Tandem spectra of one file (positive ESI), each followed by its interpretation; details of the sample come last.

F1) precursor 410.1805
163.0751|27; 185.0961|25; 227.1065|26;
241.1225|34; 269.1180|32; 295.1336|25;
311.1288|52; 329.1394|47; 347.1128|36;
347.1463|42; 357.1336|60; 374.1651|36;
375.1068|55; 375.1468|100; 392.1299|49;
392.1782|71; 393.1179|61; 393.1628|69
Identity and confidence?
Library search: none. No formula scored well. RT = 3.4 min

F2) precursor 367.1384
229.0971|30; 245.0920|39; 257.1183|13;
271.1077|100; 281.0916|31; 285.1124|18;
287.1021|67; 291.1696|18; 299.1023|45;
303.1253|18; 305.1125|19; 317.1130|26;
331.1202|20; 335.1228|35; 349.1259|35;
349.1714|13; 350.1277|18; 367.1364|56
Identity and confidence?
Ion formula probably C18H23O8+. This scan alone may not settle the call. Much of the strong signal is not assigned to this ion. RT = 3.4 min

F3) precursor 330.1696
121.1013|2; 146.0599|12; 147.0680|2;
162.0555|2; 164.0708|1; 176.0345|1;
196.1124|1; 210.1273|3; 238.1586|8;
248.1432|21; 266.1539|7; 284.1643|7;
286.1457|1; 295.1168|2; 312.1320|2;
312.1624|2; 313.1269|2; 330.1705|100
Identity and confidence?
C19H24NO4+; most likely C19H23NO4 as [M+H]+. No structure assigned. (p = 0.83). RT = 3.5 min.
Peaks:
121.1013 = C9H13+
146.0599 = C9H8NO+ loss of C10H16O3
162.0555 = C9H8NO2+ loss of C10H16O2
164.0708 = C9H10NO2+ loss of C10H14O2
176.0345 = C9H6NO3+ loss of C10H18O
196.1124 = C14H14N+ loss of C5H10O4
210.1273 = C15H16N+ loss of C4H8O4
238.1586 = C17H20N+ loss of C2H4O4
248.1432 = C18H18N+ loss of CH6O4
266.1539 = C18H20NO+ loss of CH2O2 + H2O
284.1643 = C18H22NO2+ loss of CH2O2
330.1705 = C19H24NO4+ (precursor)

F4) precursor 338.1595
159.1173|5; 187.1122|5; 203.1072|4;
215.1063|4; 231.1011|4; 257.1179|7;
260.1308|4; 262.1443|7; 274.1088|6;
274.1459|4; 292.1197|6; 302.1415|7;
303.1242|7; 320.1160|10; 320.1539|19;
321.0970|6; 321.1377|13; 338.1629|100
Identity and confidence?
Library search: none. No formula scored well. Mass differences fit H2O + NH3 to 303.1242, C2H6O to 292.1197. Small ions: 159.1173 C12H15+. RT = 3.5 min

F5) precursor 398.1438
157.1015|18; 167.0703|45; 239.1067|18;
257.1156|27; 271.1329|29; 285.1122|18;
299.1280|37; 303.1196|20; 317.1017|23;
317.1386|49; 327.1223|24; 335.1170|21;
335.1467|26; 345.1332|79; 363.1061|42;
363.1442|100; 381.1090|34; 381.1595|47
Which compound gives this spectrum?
Ion formula probably C18H24NO9+. The call may need more than this one scan. RT = 3.5 min

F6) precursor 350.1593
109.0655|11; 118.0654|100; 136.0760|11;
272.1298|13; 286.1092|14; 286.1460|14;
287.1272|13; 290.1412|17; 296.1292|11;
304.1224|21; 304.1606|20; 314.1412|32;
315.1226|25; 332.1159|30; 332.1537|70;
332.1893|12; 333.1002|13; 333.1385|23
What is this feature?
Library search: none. No formula scored well. Mass differences fit H2O + NH3 to 315.1226, 3 H2O to 296.1292. Small ions: 136.0760 C8H10NO+, 118.0654 C8H8N+. RT = 3.5 min

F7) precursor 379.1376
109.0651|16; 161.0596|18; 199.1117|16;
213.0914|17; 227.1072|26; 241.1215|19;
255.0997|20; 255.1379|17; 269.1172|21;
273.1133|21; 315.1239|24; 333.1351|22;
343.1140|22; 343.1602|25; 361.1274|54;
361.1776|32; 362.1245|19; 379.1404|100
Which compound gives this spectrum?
C19H23O8+; most likely C19H22O8 as [M+H]+. No structure assigned. (p = 0.89). RT = 3.6 min.
Peaks:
109.0651 = C7H9O+
161.0596 = C10H9O2+
199.1117 = C14H15O+ loss of C5H8O7
213.0914 = C14H13O2+ loss of C5H10O6
227.1072 = C15H15O2+ loss of C4H8O6
255.1379 = C17H19O2+ loss of C2H4O6
269.1172 = C17H17O3+ loss of C2H6O5
273.1133 = C16H17O4+ loss of C3H6O4
315.1239 = C18H19O5+ loss of CH2O2 + H2O
379.1404 = C19H23O8+ (precursor)

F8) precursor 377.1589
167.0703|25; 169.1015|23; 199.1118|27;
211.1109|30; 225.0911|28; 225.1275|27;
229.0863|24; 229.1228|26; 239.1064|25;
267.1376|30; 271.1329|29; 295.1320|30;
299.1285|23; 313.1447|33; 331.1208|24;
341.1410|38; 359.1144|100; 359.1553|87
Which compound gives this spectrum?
C20H25O7+; most likely C20H24O7 as [M+H]+. No structure assigned. (p = 0.74). RT = 3.6 min.
Peaks:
167.0703 = C9H11O3+
169.1015 = C13H13+
199.1118 = C14H15O+ loss of C6H10O6
225.0911 = C15H13O2+ loss of C5H12O5
225.1275 = C16H17O+ loss of C4H8O6
229.0863 = C14H13O3+ loss of C6H12O4
229.1228 = C15H17O2+ loss of C5H8O5
239.1064 = C16H15O2+ loss of C4H10O5
267.1376 = C18H19O2+ loss of C2H6O5
271.1329 = C17H19O3+ loss of C3H6O4
299.1285 = C18H19O4+ loss of C2H6O3
313.1447 = C19H21O4+ loss of CH2O2 + H2O

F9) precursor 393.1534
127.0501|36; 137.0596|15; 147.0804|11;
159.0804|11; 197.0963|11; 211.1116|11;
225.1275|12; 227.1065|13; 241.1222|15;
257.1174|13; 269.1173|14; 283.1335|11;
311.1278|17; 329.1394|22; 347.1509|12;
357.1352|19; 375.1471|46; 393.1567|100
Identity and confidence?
C20H25O8+; most likely C20H24O8 as [M+H]+. No structure assigned. (p = 0.79). RT = 3.6 min.
Structure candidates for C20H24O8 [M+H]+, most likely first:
CC1=CC(=O)C(O)C2(C)C3C4(O)OCC35C(=CC(=O)OC5CC12O)C(C)C4O 0.38
CC1=CC(=O)C(O)C2(C)C1CC1OC(=O)C(C)C(CC(=O)O)C13COC(=O)C23 0.09
Abyssomicin U, CC1CC(C)(O)C(=O)C2OC2C2C(O)C3(C)OC4=C(C(=O)OC42CC3C)C1=O 0.04
something else 0.49
Peaks:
137.0596 = C8H9O2+
147.0804 = C10H11O+
159.0804 = C11H11O+
197.0963 = C14H13O+ loss of C6H12O7
211.1116 = C15H15O+ loss of C5H10O7
225.1275 = C16H17O+ loss of C4H8O7
227.1065 = C15H15O2+ loss of C5H10O6
241.1222 = C16H17O2+ loss of C4H8O6
257.1174 = C16H17O3+ loss of C4H8O5
269.1173 = C17H17O3+ loss of C3H8O5
283.1335 = C18H19O3+ loss of C2H6O5
311.1278 = C19H19O4+ loss of CH6O4
329.1394 = C19H21O5+ loss of CH2O2 + H2O
393.1567 = C20H25O8+ (precursor)

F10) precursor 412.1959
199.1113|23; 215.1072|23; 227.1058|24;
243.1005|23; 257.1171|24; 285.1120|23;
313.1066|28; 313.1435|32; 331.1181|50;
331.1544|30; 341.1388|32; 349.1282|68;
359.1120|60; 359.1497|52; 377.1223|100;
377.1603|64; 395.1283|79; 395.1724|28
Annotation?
C20H30NO8+; most likely C20H26O8 as [M+NH4]+. No structure assigned. (p = 0.94). RT = 3.6 min.
Peaks:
199.1113 = C14H15O+
215.1072 = C14H15O2+ loss of C6H15NO6
285.1120 = C17H17O4+ loss of C3H13NO4
313.1066 = C18H17O5+ loss of C2H13NO3
313.1435 = C19H21O4+ loss of CH9NO4
331.1181 = C18H19O6+ loss of C2H11NO2
331.1544 = C19H23O5+ loss of CH7NO3
341.1388 = C20H21O5+ loss of H9NO3
349.1282 = C18H21O7+ loss of C2H9NO
359.1497 = C20H23O6+ loss of 2 H2O + NH3
377.1603 = C20H25O7+ loss of H2O + NH3

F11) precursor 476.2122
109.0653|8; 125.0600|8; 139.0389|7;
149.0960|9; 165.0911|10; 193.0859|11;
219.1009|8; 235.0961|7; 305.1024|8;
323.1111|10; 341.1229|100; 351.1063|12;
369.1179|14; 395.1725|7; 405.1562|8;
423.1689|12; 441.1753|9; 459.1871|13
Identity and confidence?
Ion formula probably C21H34NO11+. (p = 0.65). RT = 3.6 min.
Peaks:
109.0653 = C7H9O+
125.0600 = C7H9O2+
139.0389 = C7H7O3+
149.0960 = C10H13O+
165.0911 = C10H13O2+
193.0859 = C11H13O3+
219.1009 = C13H15O3+
235.0961 = C13H15O4+
341.1229 = C16H21O8+ loss of C5H13NO3
405.1562 = C21H25O8+ loss of H9NO3
441.1753 = C21H29O10+ loss of H2O + NH3
459.1871 = C21H31O11+ loss of NH3

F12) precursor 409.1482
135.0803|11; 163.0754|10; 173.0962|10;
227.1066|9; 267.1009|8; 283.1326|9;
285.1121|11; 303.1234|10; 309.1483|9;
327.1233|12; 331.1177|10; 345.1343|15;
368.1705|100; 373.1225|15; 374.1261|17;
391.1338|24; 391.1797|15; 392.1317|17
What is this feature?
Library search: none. No formula scored well. Mass differences fit CH2O2 + H2O to 345.1343. RT = 3.6 min

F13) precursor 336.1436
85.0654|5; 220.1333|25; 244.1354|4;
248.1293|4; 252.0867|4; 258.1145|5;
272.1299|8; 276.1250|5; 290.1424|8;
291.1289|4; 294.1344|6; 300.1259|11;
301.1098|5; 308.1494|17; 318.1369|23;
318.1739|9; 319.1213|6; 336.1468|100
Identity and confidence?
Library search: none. No formula scored well. Mass differences fit CO to 308.1494, C2H2O to 294.1344. Small ions: 85.0654 C5H9O+. RT = 3.6 min

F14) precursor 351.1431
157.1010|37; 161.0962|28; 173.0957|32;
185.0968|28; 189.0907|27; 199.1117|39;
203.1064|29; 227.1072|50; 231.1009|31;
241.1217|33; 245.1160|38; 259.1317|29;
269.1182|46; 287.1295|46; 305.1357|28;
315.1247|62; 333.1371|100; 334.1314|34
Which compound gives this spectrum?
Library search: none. No formula scored well. Mass differences fit C6H10O5 to 189.0907. Small ions: 157.1010 C12H13+. RT = 3.6 min

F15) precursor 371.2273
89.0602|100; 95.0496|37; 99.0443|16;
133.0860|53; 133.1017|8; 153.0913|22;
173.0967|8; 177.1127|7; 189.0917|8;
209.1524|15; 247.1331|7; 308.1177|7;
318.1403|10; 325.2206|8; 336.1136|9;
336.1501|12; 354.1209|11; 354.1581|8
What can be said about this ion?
Tentatively Octaethylene glycol, OCCOCCOCCOCCOCCOCCOCCOCCO (C16H34O9, [M+H]+). This scan alone may not settle the call. (p = 0.58). RT = 3.7 min.
Structure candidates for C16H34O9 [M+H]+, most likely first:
Octaethylene glycol, OCCOCCOCCOCCOCCOCCOCCOCCO 0.58
something else 0.42
Peaks:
89.0602 = C4H9O2+
95.0496 = C6H7O+
99.0443 = C5H7O2+
153.0913 = C9H13O2+
173.0967 = C12H13O+ loss of C4H22O8
177.1127 = C8H17O4+ loss of C8H18O5
189.0917 = C12H13O2+ loss of C4H22O7

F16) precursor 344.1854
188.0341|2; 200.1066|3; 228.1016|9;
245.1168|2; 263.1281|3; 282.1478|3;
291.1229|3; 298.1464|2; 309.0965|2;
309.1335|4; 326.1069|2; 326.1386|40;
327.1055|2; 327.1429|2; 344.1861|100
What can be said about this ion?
Ion formula probably C20H26NO4+. This scan alone may not settle the call. RT = 3.7 min

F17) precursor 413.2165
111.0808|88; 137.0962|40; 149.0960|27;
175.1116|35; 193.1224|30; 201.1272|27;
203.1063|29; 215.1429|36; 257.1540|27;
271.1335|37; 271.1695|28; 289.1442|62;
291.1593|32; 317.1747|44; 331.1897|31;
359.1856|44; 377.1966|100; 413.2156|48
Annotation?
C21H33O8+; most likely C21H32O8 as [M+H]+. No structure assigned. (p = 0.78). RT = 3.8 min.
Peaks:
111.0808 = C7H11O+
137.0962 = C9H13O+
149.0960 = C10H13O+
175.1116 = C12H15O+
193.1224 = C12H17O2+
201.1272 = C14H17O+
203.1063 = C13H15O2+
215.1429 = C15H19O+ loss of C6H14O7
271.1695 = C18H23O2+ loss of C3H10O6
291.1593 = C17H23O4+ loss of C4H10O4
317.1747 = C19H25O4+ loss of C2H8O4
359.1856 = C21H27O5+ loss of 3 H2O
377.1966 = C21H29O6+ loss of 2 H2O
413.2156 = C21H33O8+ (precursor)

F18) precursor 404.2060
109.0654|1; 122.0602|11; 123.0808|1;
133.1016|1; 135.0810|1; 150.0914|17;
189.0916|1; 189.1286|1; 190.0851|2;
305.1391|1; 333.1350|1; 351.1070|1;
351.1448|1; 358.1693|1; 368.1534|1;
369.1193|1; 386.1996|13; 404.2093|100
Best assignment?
C22H30NO6+; most likely C22H29NO6 as [M+H]+. No structure assigned. (p = 0.75). RT = 3.8 min.
Structure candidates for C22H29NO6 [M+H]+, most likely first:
Hydroxystemofoline, CCC(O)CC12C3CC4C5C(C)C(=C6OC(=O)C(C)=C6OC)OC5(O3)C1CCN42 0.11
something else 0.89
Peaks:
109.0654 = C7H9O+
122.0602 = C7H8NO+
123.0808 = C8H11O+
150.0914 = C9H12NO+
189.0916 = C12H13O2+
189.1286 = C13H17O+
305.1391 = C17H21O5+ loss of C5H9NO
404.2093 = C22H30NO6+ (precursor)

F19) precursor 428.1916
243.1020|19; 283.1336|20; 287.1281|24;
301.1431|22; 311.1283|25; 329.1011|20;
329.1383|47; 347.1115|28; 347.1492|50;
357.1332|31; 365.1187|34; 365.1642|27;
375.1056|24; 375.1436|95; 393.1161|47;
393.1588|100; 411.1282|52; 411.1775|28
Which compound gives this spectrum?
C20H30NO9+; most likely C20H26O9 as [M+NH4]+. No structure assigned. (p = 0.94). RT = 3.8 min.
Peaks:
283.1336 = C18H19O3+ loss of C2H11NO6
287.1281 = C17H19O4+ loss of C3H11NO5
301.1431 = C18H21O4+ loss of C2H9NO5
311.1283 = C19H19O4+ loss of CH11NO5
329.1383 = C19H21O5+ loss of CH9NO4
347.1492 = C19H23O6+ loss of CH7NO3
357.1332 = C20H21O6+ loss of H9NO3
375.1436 = C20H23O7+ loss of 2 H2O + NH3

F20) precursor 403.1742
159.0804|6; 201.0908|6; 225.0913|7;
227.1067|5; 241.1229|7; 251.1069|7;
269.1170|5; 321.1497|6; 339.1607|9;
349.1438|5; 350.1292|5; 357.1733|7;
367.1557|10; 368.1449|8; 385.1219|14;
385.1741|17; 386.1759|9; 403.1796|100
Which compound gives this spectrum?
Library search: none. No formula scored well. Mass differences fit 3 H2O to 349.1438, C6H10O5 to 241.1229. RT = 3.9 min

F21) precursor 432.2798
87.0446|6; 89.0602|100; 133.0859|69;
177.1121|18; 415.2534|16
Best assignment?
Likely Nonaethylene glycol, OCCOCCOCCOCCOCCOCCOCCOCCOCCO (C18H38O10, [M+NH4]+). Likely class: Organooxygen compounds. (p = 0.88). RT = 3.9 min.
Structure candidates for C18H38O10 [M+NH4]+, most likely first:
Nonaethylene glycol, OCCOCCOCCOCCOCCOCCOCCOCCOCCO 0.88
something else 0.12
Peaks:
87.0446 = C4H7O2+
89.0602 = C4H9O2+ from *CCOCCO
177.1121 = C8H17O4+ from *CCOCCOCCOCCO
415.2534 = C18H39O10+ loss of NH3

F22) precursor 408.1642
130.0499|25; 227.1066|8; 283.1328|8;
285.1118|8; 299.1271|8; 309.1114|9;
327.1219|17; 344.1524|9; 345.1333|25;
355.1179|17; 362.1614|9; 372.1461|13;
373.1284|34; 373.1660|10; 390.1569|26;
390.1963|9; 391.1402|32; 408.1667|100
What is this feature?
Ion formula probably C20H26NO8+. (p = 0.77). RT = 3.9 min.
Peaks:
227.1066 = C15H15O2+ loss of C5H11NO6
283.1328 = C18H19O3+ loss of C2H7NO5
285.1118 = C17H17O4+ loss of C3H9NO4
345.1333 = C19H21O6+ loss of CH5NO2
355.1179 = C20H19O6+ loss of 2 H2O + NH3
362.1614 = C19H24NO6+ loss of CH2O2
373.1284 = C20H21O7+ loss of H2O + NH3
391.1402 = C20H23O8+ loss of NH3
408.1667 = C20H26NO8+ (precursor)

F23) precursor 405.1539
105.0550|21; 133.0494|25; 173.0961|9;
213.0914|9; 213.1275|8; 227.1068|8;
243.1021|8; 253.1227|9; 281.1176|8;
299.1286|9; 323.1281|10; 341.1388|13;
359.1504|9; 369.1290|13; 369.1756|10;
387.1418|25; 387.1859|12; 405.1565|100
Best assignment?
Ion formula C21H25O8+; adduct and structure open. (p = 0.91). RT = 4.0 min.
Peaks:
105.0550 = C4H9O3+
133.0494 = C5H9O4+
173.0961 = C12H13O+
213.0914 = C14H13O2+ loss of C7H12O6
213.1275 = C15H17O+ loss of C6H8O7
227.1068 = C15H15O2+ loss of C6H10O6
243.1021 = C15H15O3+ loss of C6H10O5
253.1227 = C17H17O2+ loss of C4H8O6
281.1176 = C18H17O3+ loss of C3H8O5
299.1286 = C18H19O4+ loss of C3H6O4
323.1281 = C20H19O4+ loss of CH6O4
341.1388 = C20H21O5+ loss of CH2O2 + H2O
359.1504 = C20H23O6+ loss of CH2O2
405.1565 = C21H25O8+ (precursor)

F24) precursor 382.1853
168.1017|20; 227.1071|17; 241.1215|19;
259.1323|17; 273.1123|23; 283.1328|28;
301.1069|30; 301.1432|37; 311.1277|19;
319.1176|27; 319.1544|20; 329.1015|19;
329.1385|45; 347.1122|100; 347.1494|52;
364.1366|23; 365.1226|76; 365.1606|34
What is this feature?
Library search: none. No formula scored well. Mass differences fit NH3 to 365.1606, H2O + NH3 to 347.1494. RT = 4.0 min

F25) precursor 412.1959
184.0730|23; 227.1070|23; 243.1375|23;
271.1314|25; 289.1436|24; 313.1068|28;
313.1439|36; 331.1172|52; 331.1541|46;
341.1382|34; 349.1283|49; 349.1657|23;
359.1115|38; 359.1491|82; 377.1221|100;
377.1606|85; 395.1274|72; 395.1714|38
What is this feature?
C20H30NO8+; most likely C20H26O8 as [M+NH4]+. No structure assigned. (p = 0.94). RT = 4.0 min.
Peaks:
184.0730 = C9H12O4+•
243.1375 = C16H19O2+ loss of C4H11NO6
289.1436 = C17H21O4+ loss of C3H9NO4
313.1068 = C18H17O5+ loss of C2H13NO3
313.1439 = C19H21O4+ loss of CH9NO4
331.1172 = C18H19O6+ loss of C2H11NO2
331.1541 = C19H23O5+ loss of CH7NO3
341.1382 = C20H21O5+ loss of H9NO3
349.1283 = C18H21O7+ loss of C2H9NO
349.1657 = C19H25O6+ loss of CH5NO2
359.1491 = C20H23O6+ loss of 2 H2O + NH3
377.1606 = C20H25O7+ loss of H2O + NH3
395.1714 = C20H27O8+ loss of NH3

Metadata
Source given for the study: environmental samples
Instrument: Q Exactive
Preparation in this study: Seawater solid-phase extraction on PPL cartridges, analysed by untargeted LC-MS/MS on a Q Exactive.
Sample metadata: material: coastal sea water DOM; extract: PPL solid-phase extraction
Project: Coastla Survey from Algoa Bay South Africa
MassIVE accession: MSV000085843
